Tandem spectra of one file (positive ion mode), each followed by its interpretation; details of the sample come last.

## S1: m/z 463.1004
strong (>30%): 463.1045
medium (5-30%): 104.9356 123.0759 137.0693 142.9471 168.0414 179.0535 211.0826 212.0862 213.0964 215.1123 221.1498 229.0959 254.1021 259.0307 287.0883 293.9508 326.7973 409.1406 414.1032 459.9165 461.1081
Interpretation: Composition C23H21ClN2NaO5+; not identified further. This ion alone may not settle the call. Observed at 242 s.

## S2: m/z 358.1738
strong (>30%): 167.0740 188.1017 [C7H14N3O3+] 197.0826 [C10H13O4+] 198.0945 199.1030 213.1006 215.1166 [C13H15N2O+] 216.1000 259.1428 [C15H19N2O2+] 331.1655 [C18H23N2O4+]
medium (5-30%): 156.0980 168.0865 174.0869 [C6H12N3O3+] 191.9906 192.1009 [C11H14NO2+] 202.1005 228.1270 234.8980 259.1812 [C16H23N2O+] 260.1541 261.1491 301.8999
Interpretation: Likely DX-52-1, COc1cccc2c1C(CO)N1C(C#N)C3CC(C(=O)O)C(C1C2)N3C or a close isomer (C19H23N3O4, [M+H]+). Estimated probability 0.75. Observed at 180 s.
Ranked candidates for C19H23N3O4 [M+H]+: DX-52-1, COc1cccc2c1C(CO)N1C(C#N)C3CC(C(=O)O)C(C1C2)N3C 43%; something else 57%

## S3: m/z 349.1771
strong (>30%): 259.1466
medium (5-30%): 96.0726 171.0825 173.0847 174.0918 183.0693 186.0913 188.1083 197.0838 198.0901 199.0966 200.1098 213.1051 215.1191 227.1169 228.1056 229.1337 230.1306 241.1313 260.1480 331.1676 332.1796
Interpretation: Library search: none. Candidate ion formulas, none certain: C15H29N2O5S+, score 0.34; C18H25N2O5+, score 0.26. Precursor loses H2O to 331.1676. Observed at 192 s.

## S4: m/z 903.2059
strong (>30%): 463.1046 465.1017
medium (5-30%): 464.1085 466.1075
weak (<5%): 168.0350 192.2085 211.0904 [C12H16ClO+] 213.0970 316.7902 336.2116 348.1209 381.4339 389.0042 391.6663 414.1437 423.3070 461.6853 462.9606 468.1494 654.0173 798.7405 863.9050
Interpretation: [2M+Na]+ of C23H21ClN2O5; a weak lead is Cc1cc(=O)oc2cc(OCC(=O)N3CC4CC(C3)c3cccc(=O)n3C4)c(Cl)cc12 or something close to it. Class: Lupin alkaloids. This ion alone may not settle the call. Estimated probability 0.70. Observed at 244 s.

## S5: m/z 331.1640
strong (>30%): 183.0688 197.0835 198.0924 [C13H12NO+] 213.1034 [C13H13N2O+] 259.1455 [C15H19N2O2+]
medium (5-30%): 140.0716 [C7H10NO2+] 172.0770 [C11H10NO+] 173.0837 174.0884 182.0609 [C12H8NO+] 185.0823 [C9H13O4+] 186.0916 [C12H12NO+] 188.1054 199.0950 200.1037 214.1056 216.1015 [C13H14NO2+] 227.1161 228.1085 228.1237 [C11H18NO4+] 229.1336 [C14H17N2O+] 260.1494
Interpretation: Ion formula probably C18H23N2O4+. Possibly formed in the source. Estimated probability 0.70. Observed at 192 s.

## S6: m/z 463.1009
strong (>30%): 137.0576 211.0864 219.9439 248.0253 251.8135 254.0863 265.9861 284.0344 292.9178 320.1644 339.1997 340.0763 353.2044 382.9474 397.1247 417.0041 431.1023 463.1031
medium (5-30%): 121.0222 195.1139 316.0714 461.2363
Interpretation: Ion formula probably C23H21ClN2NaO5+. This ion alone may not settle the call. Observed at 237 s.

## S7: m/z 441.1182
strong (>30%): 104.1216 109.0631 135.0657 [C5H11O4+] 147.0667 [C6H11O4+] 189.1015 [C11H13N2O+ from *N1CC2CC(C1)c1cccc(=O)n1C2] 233.2292 295.1599 309.9585 441.1234 [precursor]
medium (5-30%): 133.1021 [C10H13+] 134.0591 [C8H8NO+] 146.0572 160.0805 174.0999 190.1088 191.1173 [C11H15N2O+ from *N1CC2CC(C1)c1cccc(=O)n1C2] 232.1211 260.9978 273.0796 306.0081 350.2033 374.8157
Interpretation: Likely Cc1cc(=O)oc2cc(OCC(=O)N3CC4CC(C3)c3cccc(=O)n3C4)c(Cl)cc12 (C23H21ClN2O5, [M+H]+). Class: Lupin alkaloids. Estimated probability 0.80. Observed at 236 s.
Ranked candidates for C23H21ClN2O5 [M+H]+: Cc1cc(=O)oc2cc(OCC(=O)N3CC4CC(C3)c3cccc(=O)n3C4)c(Cl)cc12 80%; something else 20%

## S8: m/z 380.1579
strong (>30%): 95.0630 121.0684 158.0914 160.0670 172.0788 183.0681 188.1085 [C12H14NO+] 197.0857 198.0840 [C6H13N3NaO3+] 199.1071 213.1031 [C13H13N2O+] 228.0972 229.1317 244.1199 257.0903 259.1442 332.1698 354.1556
medium (5-30%): 182.0651 227.1183 261.1495 278.8462
Interpretation: Likely DX-52-1, COc1cccc2c1C(CO)N1C(C#N)C3CC(C(=O)O)C(C1C2)N3C (C19H23N3O4, [M+Na]+). Estimated probability 0.83. Observed at 204 s.
Ranked candidates for C19H23N3O4 [M+Na]+: DX-52-1, COc1cccc2c1C(CO)N1C(C#N)C3CC(C(=O)O)C(C1C2)N3C 83%; something else 17%

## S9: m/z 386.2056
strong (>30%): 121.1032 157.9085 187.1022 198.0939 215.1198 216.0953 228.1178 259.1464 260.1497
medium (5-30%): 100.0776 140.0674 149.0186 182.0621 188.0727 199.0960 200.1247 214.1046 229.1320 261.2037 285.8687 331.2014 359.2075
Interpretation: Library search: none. No formula scored well. Fragments with one fitting formula: 121.1032 C9H13+, 100.0776 C5H10NO+. Observed at 232 s.

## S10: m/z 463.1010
strong (>30%): 463.1075 [precursor]
medium (5-30%): 132.9094 133.0885 137.0585 144.0438 163.0824 189.0868 191.1147 211.0872 213.1087 214.1123 216.0796 219.0240 251.2391 325.0655 343.0853 348.7340 398.1209 [C22H21ClNO4+] 402.3455 415.8183 426.1003 434.1492
Interpretation: Likely Cc1cc(=O)oc2cc(OCC(=O)N3CC4CC(C3)c3cccc(=O)n3C4)c(Cl)cc12 or a close isomer (C23H21ClN2O5, [M+Na]+). Class: Lupin alkaloids. This ion alone may not settle the call. Estimated probability 0.74. Observed at 246 s.

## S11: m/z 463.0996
strong (>30%): 463.1020 [precursor]
medium (5-30%): 130.9957 [C2H4NaO5+] 146.1197 168.0374 195.0332 [C9H8ClN2O+] 208.1404 211.0834 251.9113 252.1198 254.1051 256.8728 280.9333 283.0623 298.9744 313.0039 321.9937 356.0527 [C19H11NNaO5+] 360.0975 374.0955 420.0453 434.1032 437.1731
Interpretation: Likely Cc1cc(=O)oc2cc(OCC(=O)N3CC4CC(C3)c3cccc(=O)n3C4)c(Cl)cc12 (C23H21ClN2O5, [M+Na]+). Class: Lupin alkaloids. This ion alone may not settle the call. Estimated probability 0.86. Observed at 238 s.

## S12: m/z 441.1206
strong (>30%): 189.1037 441.1205 [precursor]
medium (5-30%): 133.8656 145.0967 [C6H13N2O2+] 146.0625 148.0765 [C9H10NO+] 149.0259 160.0708 163.1103 [C11H15O+] 173.0803 [C8H13O4+] 177.0643 191.1204 192.1257 217.1018 234.0416 [C11H8NO5+] 245.0316 [C9H10ClN2O4+] 246.9138 250.0763 251.0101 416.0211 422.4680 432.7899
Interpretation: Ion formula probably C23H22ClN2O5+. Class: Lupin alkaloids. Estimated probability 0.85. Observed at 237 s.

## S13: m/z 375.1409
strong (>30%): 137.0616 [C8H9O2+]
medium (5-30%): 102.0502 122.0335 128.0599 129.0681 138.0649 143.0873 [C11H11+] 146.0715 146.1557 150.0674 156.9793 160.0434 174.0686 175.0759 [C11H11O2+] 188.0861 189.0932 [C12H13O2+] 207.0792 [C15H11O+] 219.0871 [C9H15O6+] 220.0882 236.0796 265.0387 265.0835 [C17H13O3+]
Interpretation: Tentatively Nortrachelogenin, COc1cc(CC2COC(=O)C2(O)Cc2ccc(O)c(OC)c2)ccc1O (C20H22O7, [M+H]+). Estimated probability 0.58. Observed at 240 s.
Ranked candidates for C20H22O7 [M+H]+: Nortrachelogenin, COc1cc(CC2COC(=O)C2(O)Cc2ccc(O)c(OC)c2)ccc1O 58%; Hydroxymatairesinol, COc1cc(CC2C(=O)OCC2C(O)c2ccc(O)c(OC)c2)ccc1O 3%; something else 39%

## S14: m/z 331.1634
strong (>30%): 109.1070 155.0754 159.0814 [C11H11O+] 160.0845 173.0802 [C8H13O4+] 183.0815 [C13H11O+] 185.1042 196.0772 [C13H10NO+] 197.0880 198.0934 [C13H12NO+] 211.0914 214.0949 215.9014 227.1062 [C15H15O2+] 228.1192 229.1302 231.1552 236.8760 259.1448 [C15H19N2O2+] 260.1661 [C16H22NO2+] 313.1523 [C18H21N2O3+] 329.1549
Interpretation: Ion formula probably C18H23N2O4+. Possibly formed in the source. Estimated probability 0.73. Observed at 188 s.

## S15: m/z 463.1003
strong (>30%): 110.0755 189.1001 [C9H14N2NaO+] 211.0855 212.0868 213.1025 227.0996 246.9760 [C10H5ClNaO4+] 254.0915 271.0971 272.1001 277.1033 289.1012 295.0331 299.1049 300.0591 300.1315 372.0923 375.8256 385.2482 386.3154 397.1201 [C22H18N2NaO4+] 423.2285
Interpretation: Likely Cc1cc(=O)oc2cc(OCC(=O)N3CC4CC(C3)c3cccc(=O)n3C4)c(Cl)cc12 (C23H21ClN2O5, [M+Na]+). Class: Lupin alkaloids. This ion alone may not settle the call. Estimated probability 0.87. Observed at 239 s.

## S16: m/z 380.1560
strong (>30%): 198.0872 228.0990 259.1451 260.1506 331.1664 [C18H23N2O4+]
medium (5-30%): 130.9093 159.0837 173.0832 [C8H13O4+] 174.0948 181.0110 185.0752 188.1044 190.2132 193.2142 195.8792 200.1023 210.0890 213.0979 215.1269 216.1044 [C13H14NO2+] 229.1115 313.2154
Interpretation: Likely DX-52-1, COc1cccc2c1C(CO)N1C(C#N)C3CC(C(=O)O)C(C1C2)N3C (C19H23N3O4, [M+Na]+). Estimated probability 0.82. Observed at 201 s.
Ranked candidates for C19H23N3O4 [M+Na]+: DX-52-1, COc1cccc2c1C(CO)N1C(C#N)C3CC(C(=O)O)C(C1C2)N3C 82%; something else 18%

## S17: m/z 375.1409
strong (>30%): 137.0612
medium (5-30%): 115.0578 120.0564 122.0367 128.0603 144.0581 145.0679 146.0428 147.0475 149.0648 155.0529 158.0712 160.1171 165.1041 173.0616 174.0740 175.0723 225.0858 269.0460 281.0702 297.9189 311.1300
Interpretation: Ion formula probably C20H23O7+. A better scan would help confirm this. Some main peaks are unassigned, so the spectrum may be mixed. Observed at 232 s.

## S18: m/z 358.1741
strong (>30%): 185.0878 197.0843 198.0907 [C13H12NO+] 213.1012 [C13H13N2O+] 229.1340 [C14H17N2O+] 259.1439 [C15H19N2O2+] 331.1648 [C18H23N2O4+]
medium (5-30%): 95.0609 [C5H7N2+] 106.0272 113.0630 122.0359 [C5H4N3O+] 140.0760 174.8520 175.0757 [C11H11O2+] 183.0614 199.0987 [C10H15O4+] 215.1190 [C13H15N2O+] 215.9334 226.1182 [C10H16N3O3+] 228.1045 [C14H14NO2+] 241.1373 260.1455
Interpretation: Likely DX-52-1, COc1cccc2c1C(CO)N1C(C#N)C3CC(C(=O)O)C(C1C2)N3C (C19H23N3O4, [M+H]+). Estimated probability 0.82. Observed at 183 s.
Ranked candidates for C19H23N3O4 [M+H]+: DX-52-1, COc1cccc2c1C(CO)N1C(C#N)C3CC(C(=O)O)C(C1C2)N3C 82%; something else 18%

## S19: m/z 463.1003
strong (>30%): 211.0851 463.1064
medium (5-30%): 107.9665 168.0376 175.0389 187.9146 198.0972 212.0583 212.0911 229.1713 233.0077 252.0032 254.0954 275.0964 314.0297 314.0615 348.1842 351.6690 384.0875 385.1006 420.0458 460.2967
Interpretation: Composition C23H21ClN2NaO5+; not identified further. This ion alone may not settle the call. Observed at 245 s.

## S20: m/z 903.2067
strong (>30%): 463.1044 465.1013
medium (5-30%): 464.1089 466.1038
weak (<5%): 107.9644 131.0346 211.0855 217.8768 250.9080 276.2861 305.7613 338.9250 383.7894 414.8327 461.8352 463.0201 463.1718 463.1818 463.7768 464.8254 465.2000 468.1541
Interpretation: [2M+Na]+ of C23H21ClN2O5; a weak lead is Cc1cc(=O)oc2cc(OCC(=O)N3CC4CC(C3)c3cccc(=O)n3C4)c(Cl)cc12 or something close to it. This ion alone may not settle the call. Estimated probability 0.66. Observed at 245 s.

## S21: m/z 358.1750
strong (>30%): 188.0783 198.0880 [C8H12N3O3+] 213.1045 [C13H13N2O+] 214.1098 229.1305 259.1433 [C15H19N2O2+]
medium (5-30%): 159.0913 [C10H11N2+] 174.0923 [C11H12NO+] 174.9073 199.0990 215.1136 215.9568 217.1107 221.9231 224.8114 226.1114 228.1121 [C13H14N3O+] 234.0570 239.2223 241.1312 331.1697 [C18H23N2O4+] 332.1658
Interpretation: Likely DX-52-1, COc1cccc2c1C(CO)N1C(C#N)C3CC(C(=O)O)C(C1C2)N3C (C19H23N3O4, [M+H]+). Estimated probability 0.82. Observed at 175 s.
Ranked candidates for C19H23N3O4 [M+H]+: DX-52-1, COc1cccc2c1C(CO)N1C(C#N)C3CC(C(=O)O)C(C1C2)N3C 82%; something else 18%

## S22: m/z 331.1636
strong (>30%): 198.0889 213.1038 [C13H13N2O+] 259.1456 [C15H19N2O2+]
medium (5-30%): 97.0840 140.0683 156.0783 160.0719 169.7941 171.0829 [C12H11O+] 172.0854 173.0793 [C8H13O4+] 183.0708 185.0801 [C9H13O4+] 186.0854 188.1084 [C12H14NO+] 197.0871 201.1021 [C12H13N2O+] 215.1241 227.1202 [C14H15N2O+] 228.1035 [C14H14NO2+] 229.1342 [C14H17N2O+] 260.1517
Interpretation: Ion formula probably C18H23N2O4+. Possibly formed in the source. Estimated probability 0.81. Observed at 191 s.

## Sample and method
Acquired on: maXis
Run details: method: Bruker maXis qTOF, positive ESI, C18 reversed phase LC-MS/MS; material: natural product library compound MLS000876964; run type: standard
Project: NIH Natural Products Library
Accession: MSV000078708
